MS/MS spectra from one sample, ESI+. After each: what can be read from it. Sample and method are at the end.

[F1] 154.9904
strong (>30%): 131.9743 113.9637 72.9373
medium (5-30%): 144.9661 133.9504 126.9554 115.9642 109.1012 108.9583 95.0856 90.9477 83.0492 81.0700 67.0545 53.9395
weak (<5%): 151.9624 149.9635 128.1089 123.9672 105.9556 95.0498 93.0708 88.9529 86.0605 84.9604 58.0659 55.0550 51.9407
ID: Reads as inorganic or metal-containing ion. RT 9 s.

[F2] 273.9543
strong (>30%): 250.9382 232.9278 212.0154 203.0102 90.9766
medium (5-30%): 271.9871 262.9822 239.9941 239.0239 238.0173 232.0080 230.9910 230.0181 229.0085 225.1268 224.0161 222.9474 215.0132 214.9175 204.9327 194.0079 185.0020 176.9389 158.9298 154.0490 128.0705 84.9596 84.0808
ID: Reads as inorganic or metal-containing ion. A better scan would help confirm this. RT 13 s.

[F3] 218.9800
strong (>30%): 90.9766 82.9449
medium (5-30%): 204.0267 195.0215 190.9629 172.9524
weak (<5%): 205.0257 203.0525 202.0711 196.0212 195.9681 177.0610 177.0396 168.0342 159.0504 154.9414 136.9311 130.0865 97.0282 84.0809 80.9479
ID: Reads as inorganic or metal-containing ion. A better scan would help confirm this. RT 14 s.

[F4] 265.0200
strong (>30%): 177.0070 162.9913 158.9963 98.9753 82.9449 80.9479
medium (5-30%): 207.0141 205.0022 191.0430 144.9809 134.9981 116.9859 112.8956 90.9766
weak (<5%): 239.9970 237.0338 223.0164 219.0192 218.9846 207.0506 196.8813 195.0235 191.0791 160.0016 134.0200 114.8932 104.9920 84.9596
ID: Probably not a sample metabolite as such: iron adduct ion, FeC3H14N4O5Na+. RT 14 s.

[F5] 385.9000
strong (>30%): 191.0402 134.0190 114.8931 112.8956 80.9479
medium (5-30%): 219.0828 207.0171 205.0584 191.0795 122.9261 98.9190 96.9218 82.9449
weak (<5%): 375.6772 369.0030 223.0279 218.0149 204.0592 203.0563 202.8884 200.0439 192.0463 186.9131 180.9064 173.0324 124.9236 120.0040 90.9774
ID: Reads as inorganic or metal-containing ion. A better scan would help confirm this. RT 14 s.

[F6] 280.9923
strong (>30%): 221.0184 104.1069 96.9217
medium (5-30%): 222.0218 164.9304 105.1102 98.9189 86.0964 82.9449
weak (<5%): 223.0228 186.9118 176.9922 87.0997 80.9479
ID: Reads as inorganic or metal-containing ion. A better scan would help confirm this. RT 14 s.

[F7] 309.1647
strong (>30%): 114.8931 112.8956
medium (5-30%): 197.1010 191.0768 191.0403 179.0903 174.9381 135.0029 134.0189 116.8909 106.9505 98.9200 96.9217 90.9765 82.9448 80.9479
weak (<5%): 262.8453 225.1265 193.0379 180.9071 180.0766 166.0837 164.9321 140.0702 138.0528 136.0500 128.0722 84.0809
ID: The ion is C12H25N2O7+. A better scan would help confirm this. Much of the strong signal is not assigned to this ion. RT 15 s.

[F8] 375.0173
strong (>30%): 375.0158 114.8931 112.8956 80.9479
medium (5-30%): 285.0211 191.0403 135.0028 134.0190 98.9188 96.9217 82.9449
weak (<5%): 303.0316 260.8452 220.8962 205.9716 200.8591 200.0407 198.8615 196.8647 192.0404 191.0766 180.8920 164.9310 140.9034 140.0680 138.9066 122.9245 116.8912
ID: Reads as inorganic or metal-containing ion. RT 15 s.

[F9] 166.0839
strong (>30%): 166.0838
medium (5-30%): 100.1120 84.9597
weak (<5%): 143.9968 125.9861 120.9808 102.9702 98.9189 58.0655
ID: Low-mass fragments fit 58.0655 C3H8N+. No confident formula. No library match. RT 16 s.

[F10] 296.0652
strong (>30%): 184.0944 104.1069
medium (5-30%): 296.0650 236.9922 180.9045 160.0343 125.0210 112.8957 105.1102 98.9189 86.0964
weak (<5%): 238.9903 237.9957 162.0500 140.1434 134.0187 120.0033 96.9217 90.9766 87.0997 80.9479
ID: Best ion formula, uncertain: C8H20KNO6P+. This ion alone may not settle the call. RT 16 s.
Peak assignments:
- m/z 86.0964 C5H12N+
- m/z 104.1069 C5H14NO+
- m/z 236.9922 C5H11KO6P+ (loss of C3H9N)
- m/z 296.0650 C8H20KNO6P+ (precursor)

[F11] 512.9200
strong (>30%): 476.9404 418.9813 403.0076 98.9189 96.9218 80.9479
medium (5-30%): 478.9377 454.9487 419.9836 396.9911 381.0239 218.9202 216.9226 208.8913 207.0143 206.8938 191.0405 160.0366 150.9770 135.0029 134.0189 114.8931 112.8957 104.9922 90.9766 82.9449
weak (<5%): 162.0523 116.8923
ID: Reads as inorganic or metal-containing ion. RT 16 s.

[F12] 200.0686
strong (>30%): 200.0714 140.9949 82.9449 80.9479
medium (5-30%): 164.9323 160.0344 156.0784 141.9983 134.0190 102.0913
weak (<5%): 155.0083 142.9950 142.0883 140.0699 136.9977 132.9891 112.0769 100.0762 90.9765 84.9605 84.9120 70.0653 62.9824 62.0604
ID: Neutral losses: C3H9N to 140.9949, H3PO4 to 102.0913. No confident formula. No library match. RT 17 s.

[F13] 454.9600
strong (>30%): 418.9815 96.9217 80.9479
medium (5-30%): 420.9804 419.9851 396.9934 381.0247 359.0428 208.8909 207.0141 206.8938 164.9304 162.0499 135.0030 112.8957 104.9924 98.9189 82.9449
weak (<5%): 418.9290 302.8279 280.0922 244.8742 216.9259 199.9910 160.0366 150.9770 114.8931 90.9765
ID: Reads as inorganic or metal-containing ion. RT 17 s.

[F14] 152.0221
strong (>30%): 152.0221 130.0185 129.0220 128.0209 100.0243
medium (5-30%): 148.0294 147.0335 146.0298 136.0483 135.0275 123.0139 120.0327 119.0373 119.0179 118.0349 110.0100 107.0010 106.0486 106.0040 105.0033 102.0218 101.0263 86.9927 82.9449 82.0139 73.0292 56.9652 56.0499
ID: Neutral losses: H2S to 118.0349. Low-mass fragments fit 73.0292 C3H5O2+. No confident formula. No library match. RT 17 s.

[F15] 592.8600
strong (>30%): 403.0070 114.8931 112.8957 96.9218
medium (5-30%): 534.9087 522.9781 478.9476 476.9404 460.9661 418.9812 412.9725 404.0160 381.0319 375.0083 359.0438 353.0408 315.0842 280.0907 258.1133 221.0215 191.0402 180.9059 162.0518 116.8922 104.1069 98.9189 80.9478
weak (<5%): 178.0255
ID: Reads as inorganic or metal-containing ion. RT 18 s.

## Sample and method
Organism or sample type: Homo sapiens
Acquired on: Q Exactive
Preparation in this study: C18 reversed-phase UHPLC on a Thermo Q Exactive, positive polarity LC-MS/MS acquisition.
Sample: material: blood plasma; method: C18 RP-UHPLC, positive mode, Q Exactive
Title: ONR HumanStudy
